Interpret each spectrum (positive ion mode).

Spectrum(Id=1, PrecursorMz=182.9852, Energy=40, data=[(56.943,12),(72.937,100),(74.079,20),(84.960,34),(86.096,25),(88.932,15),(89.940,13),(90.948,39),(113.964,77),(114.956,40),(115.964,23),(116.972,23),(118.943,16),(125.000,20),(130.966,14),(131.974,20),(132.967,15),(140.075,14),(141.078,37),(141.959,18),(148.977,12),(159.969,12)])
Likely inorganic or metal-containing ion. Retention 2.2 min.

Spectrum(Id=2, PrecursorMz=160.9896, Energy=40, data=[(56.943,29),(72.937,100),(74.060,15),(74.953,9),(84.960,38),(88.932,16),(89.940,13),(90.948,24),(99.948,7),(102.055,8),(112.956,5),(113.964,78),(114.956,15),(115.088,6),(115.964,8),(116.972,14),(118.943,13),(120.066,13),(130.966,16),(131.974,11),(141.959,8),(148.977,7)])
Likely inorganic or metal-containing ion. The spectrum may be mixed. Retention 2.2 min.

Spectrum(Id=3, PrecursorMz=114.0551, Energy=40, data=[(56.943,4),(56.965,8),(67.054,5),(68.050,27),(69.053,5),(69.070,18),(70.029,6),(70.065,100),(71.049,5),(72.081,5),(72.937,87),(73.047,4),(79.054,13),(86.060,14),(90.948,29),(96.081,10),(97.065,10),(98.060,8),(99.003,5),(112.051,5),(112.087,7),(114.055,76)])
Likely formula C5H7NO2 ([M+H]+, ion C5H8NO2+). The spectrum may be mixed. Retention 2.2 min.

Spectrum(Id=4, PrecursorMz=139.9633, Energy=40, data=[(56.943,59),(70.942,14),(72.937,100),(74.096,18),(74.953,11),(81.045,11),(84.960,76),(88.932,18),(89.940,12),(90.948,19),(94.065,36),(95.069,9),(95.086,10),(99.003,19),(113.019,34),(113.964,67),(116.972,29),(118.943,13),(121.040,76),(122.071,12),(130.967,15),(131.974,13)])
Likely inorganic or metal-containing ion. The spectrum may be mixed. Retention 2.2 min.

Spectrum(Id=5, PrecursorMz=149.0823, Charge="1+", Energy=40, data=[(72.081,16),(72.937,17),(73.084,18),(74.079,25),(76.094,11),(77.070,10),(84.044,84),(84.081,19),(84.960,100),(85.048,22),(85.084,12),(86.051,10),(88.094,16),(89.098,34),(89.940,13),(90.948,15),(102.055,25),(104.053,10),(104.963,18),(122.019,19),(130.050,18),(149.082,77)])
Small ions: 84.081 C5H10N+, 84.044 C4H6NO+, 72.081 C4H10N+. No formula scored well. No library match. The spectrum may be mixed. Retention 2.3 min.

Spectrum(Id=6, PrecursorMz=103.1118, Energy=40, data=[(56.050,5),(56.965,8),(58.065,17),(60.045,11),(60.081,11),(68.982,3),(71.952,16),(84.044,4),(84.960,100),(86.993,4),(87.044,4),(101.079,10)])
Likely formula C6H14O ([M+H]+, ion C6H15O+). Much of the strong signal is not assigned to this ion. The spectrum may be mixed. Retention 2.3 min.

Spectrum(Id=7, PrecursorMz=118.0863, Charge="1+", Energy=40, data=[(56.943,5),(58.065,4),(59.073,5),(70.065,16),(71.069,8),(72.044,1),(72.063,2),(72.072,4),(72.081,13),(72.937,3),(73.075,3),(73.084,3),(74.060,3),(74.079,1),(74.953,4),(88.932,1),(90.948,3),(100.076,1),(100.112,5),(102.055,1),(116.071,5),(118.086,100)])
The ion is C5H12NO2+. Retention 2.3 min.

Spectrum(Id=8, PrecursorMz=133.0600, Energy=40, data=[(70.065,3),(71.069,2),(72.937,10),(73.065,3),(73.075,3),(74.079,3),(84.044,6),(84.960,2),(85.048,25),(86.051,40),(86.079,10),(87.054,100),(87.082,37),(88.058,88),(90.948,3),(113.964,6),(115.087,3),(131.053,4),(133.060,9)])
Losses from the precursor: CH2O2 to 87.054. Small ions: 84.044 C4H6NO+. No formula scored well. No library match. Retention 2.3 min.

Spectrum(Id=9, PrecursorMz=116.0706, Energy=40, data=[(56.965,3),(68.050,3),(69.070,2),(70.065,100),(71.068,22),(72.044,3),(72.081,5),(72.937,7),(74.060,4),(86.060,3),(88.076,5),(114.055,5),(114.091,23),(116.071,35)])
Losses from the precursor: CH2O2 to 70.065. Small ions: 114.055 C5H8NO2+, 88.076 C4H10NO+, 72.081 C4H10N+, 70.065 C4H8N+. No formula scored well. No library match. Retention 2.3 min.

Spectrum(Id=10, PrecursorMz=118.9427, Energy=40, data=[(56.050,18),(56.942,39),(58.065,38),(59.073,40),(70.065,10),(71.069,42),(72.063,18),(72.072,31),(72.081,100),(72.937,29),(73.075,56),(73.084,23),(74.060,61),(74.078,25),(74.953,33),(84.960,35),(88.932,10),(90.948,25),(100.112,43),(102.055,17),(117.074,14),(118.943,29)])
Losses from the precursor: CO to 90.948, CH2O to 88.932, CO2 to 74.953, CH2O2 to 72.937. No formula scored well. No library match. Retention 2.3 min.

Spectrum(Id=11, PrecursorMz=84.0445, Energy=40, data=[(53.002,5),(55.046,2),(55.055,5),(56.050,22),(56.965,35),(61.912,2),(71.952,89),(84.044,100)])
Small ions: 56.050 C3H6N+. No formula scored well. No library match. The spectrum may be mixed. Retention 2.3 min.

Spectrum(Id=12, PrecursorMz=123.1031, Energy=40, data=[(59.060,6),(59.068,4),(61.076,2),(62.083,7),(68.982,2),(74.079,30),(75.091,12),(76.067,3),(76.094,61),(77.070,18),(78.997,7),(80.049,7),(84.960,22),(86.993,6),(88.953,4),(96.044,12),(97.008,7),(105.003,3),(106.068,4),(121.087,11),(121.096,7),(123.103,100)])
Small ions: 80.049 C5H6N+. No formula scored well. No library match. Retention 2.3 min.

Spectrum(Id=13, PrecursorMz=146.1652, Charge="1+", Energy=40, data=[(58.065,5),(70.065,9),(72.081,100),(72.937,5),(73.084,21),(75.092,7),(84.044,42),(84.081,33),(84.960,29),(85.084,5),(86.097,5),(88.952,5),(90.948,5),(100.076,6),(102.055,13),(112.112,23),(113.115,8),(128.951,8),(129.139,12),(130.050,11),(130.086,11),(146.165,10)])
Losses from the precursor: NH3 to 129.139. Small ions: 129.139 C7H17N2+, 75.092 C3H11N2+, 72.081 C4H10N+, 58.065 C3H8N+. No formula scored well. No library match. Retention 2.3 min.

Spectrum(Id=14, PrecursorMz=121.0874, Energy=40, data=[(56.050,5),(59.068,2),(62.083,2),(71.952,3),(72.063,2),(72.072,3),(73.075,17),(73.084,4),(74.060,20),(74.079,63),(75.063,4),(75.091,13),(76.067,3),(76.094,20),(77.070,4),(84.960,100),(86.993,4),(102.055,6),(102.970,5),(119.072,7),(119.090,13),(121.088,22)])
Small ions: 56.050 C3H6N+. No formula scored well. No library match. The spectrum may be mixed. Retention 2.3 min.

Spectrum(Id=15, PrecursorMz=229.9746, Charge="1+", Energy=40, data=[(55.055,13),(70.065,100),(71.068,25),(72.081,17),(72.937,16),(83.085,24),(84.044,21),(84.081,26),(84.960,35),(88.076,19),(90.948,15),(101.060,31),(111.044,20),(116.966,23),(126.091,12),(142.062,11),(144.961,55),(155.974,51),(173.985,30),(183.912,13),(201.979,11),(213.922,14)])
Losses from the precursor: CO to 201.979, C2H2O3 to 155.974. No formula scored well. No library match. Retention 2.3 min.

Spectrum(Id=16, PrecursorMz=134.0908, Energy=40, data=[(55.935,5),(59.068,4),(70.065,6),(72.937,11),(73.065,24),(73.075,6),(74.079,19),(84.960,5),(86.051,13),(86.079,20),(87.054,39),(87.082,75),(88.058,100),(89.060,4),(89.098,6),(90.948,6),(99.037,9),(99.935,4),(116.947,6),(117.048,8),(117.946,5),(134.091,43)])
No formula scored well. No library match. The spectrum may be mixed. Retention 2.3 min.

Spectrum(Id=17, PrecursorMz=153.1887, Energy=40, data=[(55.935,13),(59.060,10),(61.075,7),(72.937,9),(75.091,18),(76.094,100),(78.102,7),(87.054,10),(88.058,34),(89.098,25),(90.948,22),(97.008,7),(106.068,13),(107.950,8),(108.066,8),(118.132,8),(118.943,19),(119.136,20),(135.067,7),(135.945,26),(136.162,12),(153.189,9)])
No formula scored well. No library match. The spectrum may be mixed. Retention 2.3 min.

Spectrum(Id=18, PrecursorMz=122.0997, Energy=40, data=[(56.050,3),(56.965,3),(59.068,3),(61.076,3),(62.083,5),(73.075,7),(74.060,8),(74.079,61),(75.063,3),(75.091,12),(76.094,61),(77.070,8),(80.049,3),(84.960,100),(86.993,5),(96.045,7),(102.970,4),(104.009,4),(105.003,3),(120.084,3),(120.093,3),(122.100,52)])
Losses from the precursor: CH2O2 to 76.094. No formula scored well. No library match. The spectrum may be mixed. Retention 2.3 min.

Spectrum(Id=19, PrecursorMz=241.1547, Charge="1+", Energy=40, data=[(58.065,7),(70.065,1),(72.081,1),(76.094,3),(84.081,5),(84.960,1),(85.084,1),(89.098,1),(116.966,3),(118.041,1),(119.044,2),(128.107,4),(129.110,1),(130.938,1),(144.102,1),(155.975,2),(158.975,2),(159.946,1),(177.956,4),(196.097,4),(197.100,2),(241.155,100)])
Losses from the precursor: C2H7N to 196.097. Small ions: 144.102 C7H14NO2+, 128.107 C7H14NO+, 84.081 C5H10N+, 72.081 C4H10N+, 70.065 C4H8N+, 58.065 C3H8N+. No formula scored well. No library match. Retention 2.3 min.

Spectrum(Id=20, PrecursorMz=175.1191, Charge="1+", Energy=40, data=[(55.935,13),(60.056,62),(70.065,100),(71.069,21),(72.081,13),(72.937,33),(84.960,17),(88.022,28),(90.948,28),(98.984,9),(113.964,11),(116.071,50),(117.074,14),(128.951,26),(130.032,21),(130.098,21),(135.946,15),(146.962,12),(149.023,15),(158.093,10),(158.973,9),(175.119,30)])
Small ions: 158.093 C6H12N3O2+, 130.098 C5H12N3O+, 116.071 C5H10NO2+, 72.081 C4H10N+, 70.065 C4H8N+. No formula scored well. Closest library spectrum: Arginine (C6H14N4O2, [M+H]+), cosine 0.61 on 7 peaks; too weak to name it. The spectrum may be mixed. Retention 2.3 min.

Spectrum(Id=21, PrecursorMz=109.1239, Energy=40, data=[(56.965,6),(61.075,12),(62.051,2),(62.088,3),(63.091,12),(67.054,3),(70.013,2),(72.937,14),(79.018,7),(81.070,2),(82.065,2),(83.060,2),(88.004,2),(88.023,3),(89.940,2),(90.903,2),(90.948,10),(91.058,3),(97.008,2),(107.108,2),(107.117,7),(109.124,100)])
No formula scored well. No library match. Retention 2.3 min.

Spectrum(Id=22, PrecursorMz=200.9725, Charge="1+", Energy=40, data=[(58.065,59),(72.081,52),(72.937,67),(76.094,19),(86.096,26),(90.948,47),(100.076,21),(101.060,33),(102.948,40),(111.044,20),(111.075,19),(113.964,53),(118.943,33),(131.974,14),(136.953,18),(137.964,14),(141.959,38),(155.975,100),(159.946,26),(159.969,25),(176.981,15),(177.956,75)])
No formula scored well. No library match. The spectrum may be mixed. Retention 2.3 min.

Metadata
Sample origin: Caenorhabditis elegans
Sample metadata: extract: Unfractionated; treatment: heat shock; method: positive mode
Dataset: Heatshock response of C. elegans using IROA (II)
